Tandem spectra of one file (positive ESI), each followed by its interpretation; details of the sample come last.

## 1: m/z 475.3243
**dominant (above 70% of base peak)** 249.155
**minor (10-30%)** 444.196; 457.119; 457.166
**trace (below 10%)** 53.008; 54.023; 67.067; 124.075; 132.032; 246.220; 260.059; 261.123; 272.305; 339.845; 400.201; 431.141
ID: Best ion formula, uncertain: C24H44N4NaO4+. Another ion of the same compound would help confirm this. Estimated probability 0.90. It comes off at 2.3 min.
Peak formulas, by exact mass: m/z 124.075 C7H10NO+; m/z 246.220 C17H28N+; m/z 249.155 C12H22N2NaO2+

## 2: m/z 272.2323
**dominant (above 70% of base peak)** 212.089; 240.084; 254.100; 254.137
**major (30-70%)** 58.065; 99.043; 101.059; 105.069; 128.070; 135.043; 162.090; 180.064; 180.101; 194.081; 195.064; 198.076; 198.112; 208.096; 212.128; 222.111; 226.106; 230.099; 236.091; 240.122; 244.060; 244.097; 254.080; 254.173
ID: Best ion formula, uncertain: C14H30N3O2+. This scan alone may not settle the call. It comes off at 2.3 min.

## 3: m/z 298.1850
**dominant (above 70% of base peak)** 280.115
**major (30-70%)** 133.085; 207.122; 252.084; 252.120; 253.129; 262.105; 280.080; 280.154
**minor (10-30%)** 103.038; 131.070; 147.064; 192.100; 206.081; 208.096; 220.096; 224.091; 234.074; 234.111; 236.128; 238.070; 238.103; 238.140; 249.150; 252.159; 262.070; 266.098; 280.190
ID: The ion is C12H28NO7+. This scan alone may not settle the call. It comes off at 2.3 min.

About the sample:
Source given for the study: environmental samples
Instrument: LTQ Orbitrap Elite
Run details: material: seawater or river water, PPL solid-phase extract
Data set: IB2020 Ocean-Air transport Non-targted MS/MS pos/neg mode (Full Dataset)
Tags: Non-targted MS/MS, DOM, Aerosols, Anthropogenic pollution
